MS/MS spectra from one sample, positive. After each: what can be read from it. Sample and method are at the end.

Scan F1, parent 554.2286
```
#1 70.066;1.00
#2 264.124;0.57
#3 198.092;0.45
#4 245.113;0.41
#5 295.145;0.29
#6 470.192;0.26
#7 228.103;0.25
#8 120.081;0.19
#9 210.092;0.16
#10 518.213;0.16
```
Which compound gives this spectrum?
By mass alone: 120.081 C8H10N+, 70.066 C4H8N+. Commonly read as 120.081 (phenylalanine immonium), 70.066 (proline immonium), though other structures fit. No formula scored well. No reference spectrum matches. RT 3.0 min.

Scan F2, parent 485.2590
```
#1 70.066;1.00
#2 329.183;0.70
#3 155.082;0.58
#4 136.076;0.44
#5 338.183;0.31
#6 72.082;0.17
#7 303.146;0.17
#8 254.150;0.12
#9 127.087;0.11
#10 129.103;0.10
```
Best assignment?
By mass alone: 155.082 C7H11N2O2+, 136.076 C8H10NO+, 129.103 C6H13N2O+, 127.087 C6H11N2O+, 72.082 C4H10N+, 70.066 C4H8N+. Commonly read as 136.076 (tyrosine immonium), 70.066 (proline immonium), though other structures fit. No formula scored well. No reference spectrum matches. RT 2.6 min.

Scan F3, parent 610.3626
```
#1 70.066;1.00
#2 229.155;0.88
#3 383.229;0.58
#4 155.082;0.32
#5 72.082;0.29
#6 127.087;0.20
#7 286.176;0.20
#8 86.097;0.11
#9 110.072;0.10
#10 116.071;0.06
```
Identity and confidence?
By mass alone: 127.087 C6H11N2O+, 116.071 C5H10NO2+, 110.072 C5H8N3+, 86.097 C5H12N+, 72.082 C4H10N+, 70.066 C4H8N+. Commonly read as 70.066 (proline immonium), though other structures fit. No formula scored well. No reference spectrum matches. RT 4.5 min.

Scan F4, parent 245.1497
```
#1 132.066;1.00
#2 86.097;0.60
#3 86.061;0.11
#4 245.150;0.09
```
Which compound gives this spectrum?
Likely CC(C)CC(N)C(=O)N1CC(O)CC1C(=O)O or a close isomer (C11H20N2O4, [M+H]+). Class: Carboxylic acids and derivatives. RT 0.9 min.
Candidates for C11H20N2O4 [M+H]+, with the chance of each: CC(C)CC(N)C(=O)N1CC(O)CC1C(=O)O, p=0.70; isoleucyl-hydroxyproline, CCC(C)C(N)C(=O)N1CC(O)CC1C(=O)O, p=0.13; something else, p=0.17
Assigned peaks: 86.061 = C4H8NO+; 86.097 = C5H12N+; 132.066 = C5H10NO3+; 245.150 = precursor

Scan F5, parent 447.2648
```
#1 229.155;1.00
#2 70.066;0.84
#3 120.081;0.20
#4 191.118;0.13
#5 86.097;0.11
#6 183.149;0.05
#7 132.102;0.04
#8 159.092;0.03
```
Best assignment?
Candidate ion formulas, none certain: C28H35N2O3+ (93% of fragment height). Top candidate: [M+H]+ of C28H34N2O3. Assuming C28H35N2O3+: main product ions: 229.155 C11H21N2O3+, 191.118 C11H15N2O+, 183.149 C10H19N2O+, 120.081 C8H10N+, 86.097 C5H12N+, 70.066 C4H8N+. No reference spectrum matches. RT 5.0 min.

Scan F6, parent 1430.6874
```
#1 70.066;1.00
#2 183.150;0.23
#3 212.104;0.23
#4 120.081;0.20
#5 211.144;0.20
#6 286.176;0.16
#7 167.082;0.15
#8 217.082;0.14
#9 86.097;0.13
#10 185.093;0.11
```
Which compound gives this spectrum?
By mass alone: 167.082 C8H11N2O2+, 120.081 C8H10N+, 86.097 C5H12N+, 70.066 C4H8N+. Commonly read as 120.081 (phenylalanine immonium), 70.066 (proline immonium), though other structures fit. No formula scored well. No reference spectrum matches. RT 6.0 min.

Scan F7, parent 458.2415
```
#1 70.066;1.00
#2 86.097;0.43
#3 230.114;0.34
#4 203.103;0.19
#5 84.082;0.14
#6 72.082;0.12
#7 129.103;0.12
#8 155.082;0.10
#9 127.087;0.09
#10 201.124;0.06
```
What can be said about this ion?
By mass alone: 155.082 C7H11N2O2+, 129.103 C6H13N2O+, 127.087 C6H11N2O+, 86.097 C5H12N+, 84.082 C5H10N+, 72.082 C4H10N+, 70.066 C4H8N+. Commonly read as 86.097 (leucine or isoleucine immonium), 70.066 (proline immonium), though other structures fit. Candidate ion formulas, none certain: C23H32N5O5+ (97% of fragment height). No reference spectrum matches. RT 1.3 min.

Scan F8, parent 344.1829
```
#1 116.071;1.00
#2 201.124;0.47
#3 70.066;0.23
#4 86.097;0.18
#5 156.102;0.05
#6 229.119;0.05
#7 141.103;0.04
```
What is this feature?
[M+H]+ of C15H25N3O6; a weak lead is Asp-Ile-Pro, CCC(C)C(NC(=O)C(N)CC(=O)O)C(=O)N1CCCC1C(=O)O or something close to it. RT 1.8 min.
Candidates for C15H25N3O6 [M+H]+, with the chance of each: Asp-Ile-Pro, CCC(C)C(NC(=O)C(N)CC(=O)O)C(=O)N1CCCC1C(=O)O, p=0.58; Asp-Leu-Pro, CC(C)CC(NC(=O)C(N)CC(=O)O)C(=O)N1CCCC1C(=O)O, p=0.05; something else, p=0.37
Assigned peaks: 70.066 = C4H8N+; 86.097 = C5H12N+; 116.071 = C5H10NO2+; 141.103 = C7H13N2O+; 156.102 = C8H14NO2+; 201.124 = C9H17N2O3+; 229.119 = C10H17N2O4+

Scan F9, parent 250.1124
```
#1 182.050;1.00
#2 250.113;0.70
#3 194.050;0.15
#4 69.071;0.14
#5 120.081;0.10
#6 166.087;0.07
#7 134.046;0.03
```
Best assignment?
[M+H]+ of C11H15N5S; best candidate, uncertain: N-(3-methylbut-2-enyl)-2-methylsulfanyl-7H-purin-6-amine, CSc1nc(NCC=C(C)C)c2[nH]cnc2n1. RT 7.5 min.
Candidates for C11H15N5S [M+H]+, with the chance of each: N-(3-methylbut-2-enyl)-2-methylsulfanyl-7H-purin-6-amine, CSc1nc(NCC=C(C)C)c2[nH]cnc2n1, p=0.61; something else, p=0.39
Assigned peaks: 69.071 = C5H9+; 120.081 = C8H10N+; 182.050 = C6H8N5S+ (loss of C5H8); 194.050 = C7H8N5S+ (loss of C4H8); 250.113 = precursor

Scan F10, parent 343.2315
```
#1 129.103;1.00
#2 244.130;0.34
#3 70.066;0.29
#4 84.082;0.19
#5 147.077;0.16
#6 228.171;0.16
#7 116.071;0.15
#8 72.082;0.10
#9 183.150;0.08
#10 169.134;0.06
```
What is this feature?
By mass alone: 147.077 C5H11N2O3+, 129.103 C6H13N2O+, 116.071 C5H10NO2+, 84.082 C5H10N+, 72.082 C4H10N+, 70.066 C4H8N+. Commonly read as 84.082 (lysine or pipecolate immonium), 70.066 (proline immonium), though other structures fit. No formula scored well. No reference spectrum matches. RT 0.9 min.

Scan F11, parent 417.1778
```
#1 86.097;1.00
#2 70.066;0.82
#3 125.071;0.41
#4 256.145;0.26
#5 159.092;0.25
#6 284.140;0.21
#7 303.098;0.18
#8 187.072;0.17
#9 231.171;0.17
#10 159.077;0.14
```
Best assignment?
Likely O=C(O)CC(NC(=O)C(Cc1c[nH]c2ccccc12)NC(=O)C1CCCN1)C(=O)O or a close isomer (C20H24N4O6, [M+H]+). Class: Peptidomimetics. RT 2.2 min.
Candidates for C20H24N4O6 [M+H]+, with the chance of each: O=C(O)CC(NC(=O)C(Cc1c[nH]c2ccccc12)NC(=O)C1CCCN1)C(=O)O, p=0.73; something else, p=0.27
Assigned peaks: 70.066 = C4H8N+; 86.097 = C5H12N+; 125.071 = C6H9N2O+; 159.077 = C6H11N2O3+; 159.092 = C10H11N2+; 187.072 = C7H11N2O4+; 256.145 = C15H18N3O+; 284.140 = C16H18N3O2+; 303.098 = C15H15N2O5+

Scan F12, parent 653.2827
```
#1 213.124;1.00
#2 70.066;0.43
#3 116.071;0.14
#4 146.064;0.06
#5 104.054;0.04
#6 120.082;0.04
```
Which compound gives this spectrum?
By mass alone: 116.071 C5H10NO2+, 70.066 C4H8N+. Commonly read as 70.066 (proline immonium), though other structures fit. No formula scored well. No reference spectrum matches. RT 6.5 min.

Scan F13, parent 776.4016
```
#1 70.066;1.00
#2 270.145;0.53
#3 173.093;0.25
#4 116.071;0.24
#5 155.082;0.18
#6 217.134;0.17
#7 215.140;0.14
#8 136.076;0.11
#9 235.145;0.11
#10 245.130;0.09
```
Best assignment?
By mass alone: 173.093 C7H13N2O3+, 155.082 C7H11N2O2+, 136.076 C8H10NO+, 116.071 C5H10NO2+, 70.066 C4H8N+. Commonly read as 70.066 (proline immonium), though other structures fit. No formula scored well. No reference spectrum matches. RT 5.7 min.

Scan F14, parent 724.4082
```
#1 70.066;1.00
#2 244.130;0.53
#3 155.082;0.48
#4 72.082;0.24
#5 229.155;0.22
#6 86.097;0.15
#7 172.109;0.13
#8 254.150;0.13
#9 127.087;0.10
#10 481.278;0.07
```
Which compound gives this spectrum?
By mass alone: 155.082 C7H11N2O2+, 127.087 C6H11N2O+, 86.097 C5H12N+, 72.082 C4H10N+, 70.066 C4H8N+. Commonly read as 70.066 (proline immonium), though other structures fit. No formula scored well. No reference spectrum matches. RT 4.4 min.

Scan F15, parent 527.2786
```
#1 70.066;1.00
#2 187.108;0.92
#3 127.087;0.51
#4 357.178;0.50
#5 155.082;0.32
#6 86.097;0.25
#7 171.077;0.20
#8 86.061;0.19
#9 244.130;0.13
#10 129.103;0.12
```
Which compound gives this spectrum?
By mass alone: 171.077 C7H11N2O3+, 155.082 C7H11N2O2+, 129.103 C6H13N2O+, 127.087 C6H11N2O+, 86.097 C5H12N+, 86.061 C4H8NO+, 70.066 C4H8N+. Commonly read as 86.097 (leucine or isoleucine immonium), 70.066 (proline immonium), though other structures fit. No formula scored well. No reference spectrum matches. RT 1.4 min.

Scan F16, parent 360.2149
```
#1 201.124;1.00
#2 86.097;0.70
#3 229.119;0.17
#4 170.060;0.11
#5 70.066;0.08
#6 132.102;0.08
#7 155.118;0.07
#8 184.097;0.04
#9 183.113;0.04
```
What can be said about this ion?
[M+H]+ of C16H29N3O6; a weak lead is Asp-Ile-Ile, CCC(C)C(NC(=O)C(NC(=O)C(N)CC(=O)O)C(C)CC)C(=O)O or something close to it. RT 4.8 min.
Assigned peaks: 70.066 = C4H8N+; 86.097 = C5H12N+; 132.102 = C6H14NO2+; 155.118 = C8H15N2O+; 170.060 = C11H8NO+; 184.097 = C9H14NO3+; 201.124 = C9H17N2O3+; 229.119 = C10H17N2O4+

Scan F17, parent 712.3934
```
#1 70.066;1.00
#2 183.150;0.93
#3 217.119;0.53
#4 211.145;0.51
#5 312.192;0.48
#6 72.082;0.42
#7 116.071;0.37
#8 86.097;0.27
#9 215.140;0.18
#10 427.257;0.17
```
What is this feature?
By mass alone: 116.071 C5H10NO2+, 86.097 C5H12N+, 72.082 C4H10N+, 70.066 C4H8N+. Commonly read as 86.097 (leucine or isoleucine immonium), 70.066 (proline immonium), though other structures fit. No formula scored well. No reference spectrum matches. RT 4.8 min.

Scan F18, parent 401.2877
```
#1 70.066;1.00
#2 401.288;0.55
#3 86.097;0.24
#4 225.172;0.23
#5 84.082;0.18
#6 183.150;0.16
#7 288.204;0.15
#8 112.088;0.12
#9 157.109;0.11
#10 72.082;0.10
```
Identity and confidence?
Ion C18H37N6O4+, likely [M+H]+ of C18H36N6O4; structure open. Class: Polypeptides. RT 1.3 min.
Candidates for C18H36N6O4 [M+H]+, with the chance of each: Arg-Ile-Ile, CCC(C)C(NC(=O)C(NC(=O)C(N)CCCN=C(N)N)C(C)CC)C(=O)O, p=0.08; Arg-Ile-Leu, CCC(C)C(NC(=O)C(N)CCCN=C(N)N)C(=O)NC(CC(C)C)C(=O)O, p=0.04; Arg-Leu-Ile, CCC(C)C(NC(=O)C(CC(C)C)NC(=O)C(N)CCCN=C(N)N)C(=O)O, p=0.04; something else, p=0.84
Assigned peaks: 70.066 = C4H8N+; 72.082 = C4H10N+; 84.082 = C5H10N+; 86.097 = C5H12N+; 112.088 = C5H10N3+; 157.109 = C6H13N4O+; 183.150 = C10H19N2O+; 225.172 = C11H21N4O+; 288.204 = C12H26N5O3+; 401.288 = precursor

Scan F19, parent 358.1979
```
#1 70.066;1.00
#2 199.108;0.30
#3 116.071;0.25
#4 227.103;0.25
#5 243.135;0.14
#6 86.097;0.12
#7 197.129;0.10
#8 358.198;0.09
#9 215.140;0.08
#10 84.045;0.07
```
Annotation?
[M+H]+ of C16H27N3O6; a weak lead is Ile-Glu-Pro, CCC(C)C(N)C(=O)NC(CCC(=O)O)C(=O)N1CCCC1C(=O)O or something close to it. Class: Carboxylic acids and derivatives. RT 1.7 min.
Candidates for C16H27N3O6 [M+H]+, with the chance of each: Glu-Leu-Pro, CC(C)CC(NC(=O)C(N)CCC(=O)O)C(=O)N1CCCC1C(=O)O, p=0.09; Ile-Glu-Pro, CCC(C)C(N)C(=O)NC(CCC(=O)O)C(=O)N1CCCC1C(=O)O, p=0.05; Leu-Glu-Pro, CC(C)CC(N)C(=O)NC(CCC(=O)O)C(=O)N1CCCC1C(=O)O, p=0.04; Glu-Ile-Pro, CCC(C)C(NC(=O)C(N)CCC(=O)O)C(=O)N1CCCC1C(=O)O, p=0.03; something else, p=0.79
Assigned peaks: 70.066 = C4H8N+; 84.045 = C4H6NO+; 86.097 = C5H12N+; 116.071 = C5H10NO2+; 197.129 = C10H17N2O2+; 199.108 = C9H15N2O3+; 215.140 = C10H19N2O3+; 227.103 = C10H15N2O4+; 243.135 = C11H19N2O4+; 358.198 = precursor

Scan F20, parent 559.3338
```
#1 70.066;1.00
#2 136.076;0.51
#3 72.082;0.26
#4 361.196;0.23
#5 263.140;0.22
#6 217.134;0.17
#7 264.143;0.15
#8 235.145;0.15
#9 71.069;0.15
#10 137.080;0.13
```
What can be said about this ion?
Ion formula probably C29H44N5O6+. The selected precursor is its M+1 isotope peak. RT 5.2 min.

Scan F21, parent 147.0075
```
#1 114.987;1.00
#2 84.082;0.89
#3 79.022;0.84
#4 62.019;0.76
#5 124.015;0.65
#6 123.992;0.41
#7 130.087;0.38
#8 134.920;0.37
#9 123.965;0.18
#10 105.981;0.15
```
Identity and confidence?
No formula scored well. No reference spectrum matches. RT 14.3 min.

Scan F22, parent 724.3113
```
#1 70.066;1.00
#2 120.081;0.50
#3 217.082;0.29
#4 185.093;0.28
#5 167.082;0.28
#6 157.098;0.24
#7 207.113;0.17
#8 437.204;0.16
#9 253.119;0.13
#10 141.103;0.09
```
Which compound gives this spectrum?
By mass alone: 167.082 C8H11N2O2+, 157.098 C7H13N2O2+, 141.103 C7H13N2O+, 120.081 C8H10N+, 70.066 C4H8N+. Commonly read as 120.081 (phenylalanine immonium), 70.066 (proline immonium), though other structures fit. No formula scored well. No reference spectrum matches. RT 3.6 min.

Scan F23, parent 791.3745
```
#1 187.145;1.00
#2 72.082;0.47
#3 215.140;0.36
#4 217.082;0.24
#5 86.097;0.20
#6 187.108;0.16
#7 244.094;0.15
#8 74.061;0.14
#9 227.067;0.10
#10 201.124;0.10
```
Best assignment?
By mass alone: 86.097 C5H12N+, 74.061 C3H8NO+, 72.082 C4H10N+. Commonly read as 86.097 (leucine or isoleucine immonium), though other structures fit. No formula scored well. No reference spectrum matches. RT 2.7 min.

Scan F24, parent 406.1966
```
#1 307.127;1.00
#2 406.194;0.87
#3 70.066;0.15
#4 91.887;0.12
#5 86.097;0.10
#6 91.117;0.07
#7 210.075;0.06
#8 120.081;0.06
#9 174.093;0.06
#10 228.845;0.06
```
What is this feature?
By mass alone: 120.081 C8H10N+, 86.097 C5H12N+. No formula scored well. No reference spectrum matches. RT 6.9 min.

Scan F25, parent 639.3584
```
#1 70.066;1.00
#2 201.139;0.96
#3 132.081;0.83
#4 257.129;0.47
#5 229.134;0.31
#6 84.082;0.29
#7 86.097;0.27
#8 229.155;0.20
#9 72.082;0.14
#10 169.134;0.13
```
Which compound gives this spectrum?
By mass alone: 169.134 C9H17N2O+, 132.081 C9H10N+, 86.097 C5H12N+, 84.082 C5H10N+, 72.082 C4H10N+, 70.066 C4H8N+. Commonly read as 86.097 (leucine or isoleucine immonium), 84.082 (lysine or pipecolate immonium), 70.066 (proline immonium), though other structures fit. No formula scored well. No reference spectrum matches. RT 5.8 min.

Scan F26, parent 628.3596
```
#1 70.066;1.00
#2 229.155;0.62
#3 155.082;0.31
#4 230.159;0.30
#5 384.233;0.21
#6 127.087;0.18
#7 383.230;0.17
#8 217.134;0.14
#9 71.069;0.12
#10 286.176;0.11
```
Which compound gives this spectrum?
By mass alone: 155.082 C7H11N2O2+, 127.087 C6H11N2O+, 70.066 C4H8N+. Commonly read as 70.066 (proline immonium), though other structures fit. No formula scored well. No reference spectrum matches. RT 5.3 min.

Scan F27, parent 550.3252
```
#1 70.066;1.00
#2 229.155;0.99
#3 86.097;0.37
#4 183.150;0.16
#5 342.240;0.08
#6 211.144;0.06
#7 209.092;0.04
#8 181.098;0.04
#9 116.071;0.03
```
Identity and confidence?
By mass alone: 86.097 C5H12N+, 70.066 C4H8N+. Commonly read as 86.097 (leucine or isoleucine immonium), 70.066 (proline immonium), though other structures fit. No formula scored well. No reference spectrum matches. RT 6.4 min.

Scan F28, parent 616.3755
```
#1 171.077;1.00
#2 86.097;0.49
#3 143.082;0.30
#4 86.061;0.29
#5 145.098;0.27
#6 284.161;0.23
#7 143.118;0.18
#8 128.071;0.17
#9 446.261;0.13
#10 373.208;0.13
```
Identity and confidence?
By mass alone: 171.077 C7H11N2O3+, 145.098 C6H13N2O2+, 143.082 C6H11N2O2+, 128.071 C6H10NO2+, 86.097 C5H12N+, 86.061 C4H8NO+. Commonly read as 86.097 (leucine or isoleucine immonium), though other structures fit. No formula scored well. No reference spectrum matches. RT 2.5 min.

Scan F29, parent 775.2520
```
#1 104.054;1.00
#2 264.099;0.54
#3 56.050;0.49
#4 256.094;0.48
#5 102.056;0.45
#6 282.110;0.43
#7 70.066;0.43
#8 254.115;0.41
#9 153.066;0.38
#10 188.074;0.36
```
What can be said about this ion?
By mass alone: 153.066 C7H9N2O2+, 102.056 C4H8NO2+, 70.066 C4H8N+. Commonly read as 70.066 (proline immonium), though other structures fit. No formula scored well. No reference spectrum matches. RT 3.3 min.

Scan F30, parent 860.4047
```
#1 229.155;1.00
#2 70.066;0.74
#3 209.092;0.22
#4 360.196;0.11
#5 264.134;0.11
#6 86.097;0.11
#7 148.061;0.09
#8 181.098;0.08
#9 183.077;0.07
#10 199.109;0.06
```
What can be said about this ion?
By mass alone: 86.097 C5H12N+, 70.066 C4H8N+. Commonly read as 70.066 (proline immonium), though other structures fit. No formula scored well. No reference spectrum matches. RT 6.7 min.

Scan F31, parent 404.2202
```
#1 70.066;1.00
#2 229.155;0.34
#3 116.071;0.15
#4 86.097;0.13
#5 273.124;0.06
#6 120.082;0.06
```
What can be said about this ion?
Ion C21H30N3O5+, likely [M+H]+ of C21H29N3O5; structure open. RT 7.0 min.
Assigned peaks: 70.066 = C4H8N+; 86.097 = C5H12N+; 116.071 = C5H10NO2+; 120.082 = C8H10N+; 229.155 = C11H21N2O3+; 273.124 = C15H17N2O3+

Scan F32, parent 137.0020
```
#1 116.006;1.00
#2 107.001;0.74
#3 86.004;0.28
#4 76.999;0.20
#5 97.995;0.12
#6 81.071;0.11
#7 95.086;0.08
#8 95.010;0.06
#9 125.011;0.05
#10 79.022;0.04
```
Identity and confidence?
No formula scored well. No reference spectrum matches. RT 15.0 min.

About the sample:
Source: Bacteroides vulgatus
Instrument: Q Exactive
Sample metadata: method: C18 reverse phase, positive ESI, Q Exactive; time: 6 h; extract: methanol-water 1:1; strain: ATCC 8482; treatment: no chemical mixture (control)
Project: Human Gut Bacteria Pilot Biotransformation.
